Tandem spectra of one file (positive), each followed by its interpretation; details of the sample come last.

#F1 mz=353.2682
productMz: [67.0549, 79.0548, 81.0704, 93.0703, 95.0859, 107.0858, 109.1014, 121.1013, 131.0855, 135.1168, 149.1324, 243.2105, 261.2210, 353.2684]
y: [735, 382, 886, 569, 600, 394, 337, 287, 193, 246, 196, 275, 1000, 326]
assignment: ["C5H7+", "C6H7+", "C6H9+", "C7H9+", "C7H11+", "C8H11+", "C8H13+", "C9H13+", "C10H11+", "C10H15+", "C11H17+", "C18H27+", "C18H29O+", "C21H37O4+ (precursor)"]
Result: Tentatively the lipid MG 18:3 (C21H36O4, [M+H]+). (p = 0.57). CE 27.5.

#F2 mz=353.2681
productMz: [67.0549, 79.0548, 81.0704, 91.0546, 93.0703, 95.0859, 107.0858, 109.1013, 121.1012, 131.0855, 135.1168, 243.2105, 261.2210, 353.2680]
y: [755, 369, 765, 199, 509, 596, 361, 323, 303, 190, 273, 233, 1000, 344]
assignment: ["C5H7+", "C6H7+", "C6H9+", "C7H7+", "C7H9+", "C7H11+", "C8H11+", "C8H13+", "C9H13+", "C10H11+", "C10H15+", "C18H27+", "C18H29O+", "C21H37O4+ (precursor)"]
Result: Tentatively the lipid MG 18:3 (C21H36O4, [M+H]+). (p = 0.57). CE 27.5.

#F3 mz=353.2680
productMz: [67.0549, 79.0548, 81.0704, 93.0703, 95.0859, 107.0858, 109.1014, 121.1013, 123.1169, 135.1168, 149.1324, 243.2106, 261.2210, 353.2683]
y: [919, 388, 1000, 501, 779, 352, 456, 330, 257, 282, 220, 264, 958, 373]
assignment: ["C5H7+", "C6H7+", "C6H9+", "C7H9+", "C7H11+", "C8H11+", "C8H13+", "C9H13+", "C9H15+", "C10H15+", "C11H17+", "C18H27+", "C18H29O+", "C21H37O4+ (precursor)"]
Result: Tentatively the lipid MG 18:3 (C21H36O4, [M+H]+). (p = 0.57). CE 27.5.

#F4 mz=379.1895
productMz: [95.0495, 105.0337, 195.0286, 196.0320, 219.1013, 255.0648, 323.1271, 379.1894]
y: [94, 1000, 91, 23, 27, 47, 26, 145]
assignment: ["C6H7O+", "C7H5O+", null, null, null, "C15H11O4+", null, "C24H27O4+ (precursor)"]
Result: Likely formula C24H26O4 ([M+H]+, ion C24H27O4+). (p = 0.77). CE 27.5.

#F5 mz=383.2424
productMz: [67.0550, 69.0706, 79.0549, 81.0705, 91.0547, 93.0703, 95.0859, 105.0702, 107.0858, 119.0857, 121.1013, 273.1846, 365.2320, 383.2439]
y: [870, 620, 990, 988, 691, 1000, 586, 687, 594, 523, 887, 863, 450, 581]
assignment: ["C5H7+", "C5H9+", "C6H7+", "C6H9+", "C7H7+", "C7H9+", "C7H11+", "C8H9+", "C8H11+", "C9H11+", "C9H13+", "C18H25O2+", "C21H33O5+", "C21H35O6+ (precursor)"]
Result: Tentative composition C21H35O6+. (p = 0.74). CE 27.5.

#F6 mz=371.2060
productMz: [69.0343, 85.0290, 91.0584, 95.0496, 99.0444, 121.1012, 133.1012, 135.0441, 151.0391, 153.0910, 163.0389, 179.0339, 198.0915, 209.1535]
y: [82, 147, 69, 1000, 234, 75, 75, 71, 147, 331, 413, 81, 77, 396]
assignment: ["C4H5O+", "C4H5O2+", null, "C6H7O+", "C5H7O2+", "C9H13+", "C10H13+", "C8H7O2+", "C8H7O3+", "C9H13O2+", "C9H7O3+", "C9H7O4+", null, "C13H21O2+"]
Result: Likely formula C19H30O7 ([M+H]+, ion C19H31O7+). (p = 0.81). CE 27.5.

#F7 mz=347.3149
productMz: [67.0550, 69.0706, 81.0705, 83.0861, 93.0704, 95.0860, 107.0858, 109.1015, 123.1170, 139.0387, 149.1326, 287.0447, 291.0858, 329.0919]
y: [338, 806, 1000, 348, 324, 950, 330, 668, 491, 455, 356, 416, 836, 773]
assignment: ["C5H7+", "C5H9+", "C6H9+", "C6H11+", "C7H9+", "C7H11+", "C8H11+", "C8H13+", "C9H15+", null, "C11H17+", null, null, null]
Result: Likely formula C20H42O4 ([M+H]+, ion C20H43O4+). (p = 0.88). CE 27.5.

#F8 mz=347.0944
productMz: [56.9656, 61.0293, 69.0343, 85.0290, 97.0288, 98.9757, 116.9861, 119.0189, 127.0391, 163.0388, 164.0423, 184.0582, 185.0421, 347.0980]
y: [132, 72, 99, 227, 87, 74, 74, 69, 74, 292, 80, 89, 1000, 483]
assignment: [null, "C2H5O2+", "C4H5O+", "C4H5O2+", "C5H5O2+", null, null, null, "C6H7O3+", "C9H7O3+", null, null, "C6H10NaO5+", "C12H20NaO10+ (precursor)"]
Result: Tentative composition C12H20NaO10+. (p = 0.88). CE 27.5.

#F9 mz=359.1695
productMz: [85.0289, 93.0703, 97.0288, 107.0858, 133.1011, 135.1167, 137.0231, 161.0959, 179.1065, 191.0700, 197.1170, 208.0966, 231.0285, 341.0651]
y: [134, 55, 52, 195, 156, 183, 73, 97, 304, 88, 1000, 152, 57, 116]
assignment: ["C4H5O2+", "C7H9+", "C5H5O2+", "C8H11+", "C10H13+", "C10H15+", "C7H5O3+", "C11H13O+", "C11H15O2+", "C11H11O3+", "C11H17O3+", null, null, null]
Result: Tentatively CC1(C)CC(OC2OC(CO)C(O)C(O)C2O)CC2(C)OC(=O)C=C12 or a related isomer (C17H26O8, [M+H]+). Likely class: Organooxygen compounds. (p = 0.58). CE 27.5.
Structure candidates for C17H26O8 [M+H]+, most likely first: 58% CC1(C)CC(OC2OC(CO)C(O)C(O)C2O)CC2(C)OC(=O)C=C12; 42% none of these

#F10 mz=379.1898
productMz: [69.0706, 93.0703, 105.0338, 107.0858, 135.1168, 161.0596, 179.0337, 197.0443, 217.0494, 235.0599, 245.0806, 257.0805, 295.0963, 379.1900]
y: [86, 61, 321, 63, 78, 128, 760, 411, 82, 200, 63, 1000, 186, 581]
assignment: ["C5H9+", "C7H9+", "C7H5O+", "C8H11+", "C10H15+", "C10H9O2+", "C9H7O4+", null, "C12H9O4+", null, "C14H13O4+", "C15H13O4+", "C18H15O4+", "C24H27O4+ (precursor)"]
Result: Likely formula C24H26O4 ([M+H]+, ion C24H27O4+). (p = 0.84). CE 27.5.

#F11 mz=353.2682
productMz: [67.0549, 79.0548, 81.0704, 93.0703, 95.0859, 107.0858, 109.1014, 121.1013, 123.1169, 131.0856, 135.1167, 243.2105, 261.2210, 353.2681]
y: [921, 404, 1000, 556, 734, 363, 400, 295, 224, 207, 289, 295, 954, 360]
assignment: ["C5H7+", "C6H7+", "C6H9+", "C7H9+", "C7H11+", "C8H11+", "C8H13+", "C9H13+", "C9H15+", "C10H11+", "C10H15+", "C18H27+", "C18H29O+", "C21H37O4+ (precursor)"]
Result: Tentatively the lipid MG 18:3 (C21H36O4, [M+H]+). (p = 0.57). CE 27.5.

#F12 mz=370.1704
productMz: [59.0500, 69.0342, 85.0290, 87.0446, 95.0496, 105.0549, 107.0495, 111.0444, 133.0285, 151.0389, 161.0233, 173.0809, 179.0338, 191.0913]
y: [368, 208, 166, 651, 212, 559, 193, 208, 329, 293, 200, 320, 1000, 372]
assignment: ["C3H7O+", "C4H5O+", "C4H5O2+", "C4H7O2+", "C6H7O+", "C4H9O3+", "C7H7O+", "C6H7O2+", "C8H5O2+", "C8H7O3+", "C9H5O3+", "C8H13O4+", "C9H7O4+", "C8H15O5+"]
Result: Tentative composition C14H28NO10+. (p = 0.59). CE 27.5.

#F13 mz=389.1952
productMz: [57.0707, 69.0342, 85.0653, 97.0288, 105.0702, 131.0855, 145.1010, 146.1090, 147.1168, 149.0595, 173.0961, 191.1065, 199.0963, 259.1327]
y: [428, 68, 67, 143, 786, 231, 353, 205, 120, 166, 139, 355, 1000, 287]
assignment: ["C4H9+", "C4H5O+", "C5H9O+", "C5H5O2+", "C8H9+", "C10H11+", "C11H13+", "C11H14+•", "C11H15+", "C9H9O2+", "C12H13O+", "C12H15O2+", "C10H15O4+", "C16H19O3+"]
Result: Likely formula C22H28O6 ([M+H]+, ion C22H29O6+). (p = 0.84). CE 27.5.

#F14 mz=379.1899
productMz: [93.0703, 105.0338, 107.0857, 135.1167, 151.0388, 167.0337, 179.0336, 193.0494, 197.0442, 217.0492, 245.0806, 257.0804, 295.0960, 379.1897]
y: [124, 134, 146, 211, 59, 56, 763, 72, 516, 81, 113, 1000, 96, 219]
assignment: ["C7H9+", "C7H5O+", "C8H11+", "C10H15+", "C8H7O3+", "C8H7O4+", "C9H7O4+", "C10H9O4+", null, "C12H9O4+", "C14H13O4+", "C15H13O4+", "C18H15O4+", "C24H27O4+ (precursor)"]
Result: Likely formula C24H26O4 ([M+H]+, ion C24H27O4+). (p = 0.85). CE 27.5.

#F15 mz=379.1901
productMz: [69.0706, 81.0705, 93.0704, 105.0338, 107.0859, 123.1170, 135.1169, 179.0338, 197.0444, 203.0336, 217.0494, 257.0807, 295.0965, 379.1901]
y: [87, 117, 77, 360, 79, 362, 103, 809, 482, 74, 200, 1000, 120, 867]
assignment: ["C5H9+", "C6H9+", "C7H9+", "C7H5O+", "C8H11+", "C9H15+", "C10H15+", "C9H7O4+", null, "C11H7O4+", "C12H9O4+", "C15H13O4+", "C18H15O4+", "C24H27O4+ (precursor)"]
Result: Likely formula C24H26O4 ([M+H]+, ion C24H27O4+). (p = 0.84). CE 27.5.

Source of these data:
Study organism: Hypericum longistylum
MS platform: Q Exactive
Dataset: Reference metabolome of Hypericum longistylum, several tissues, redundant spectra removed
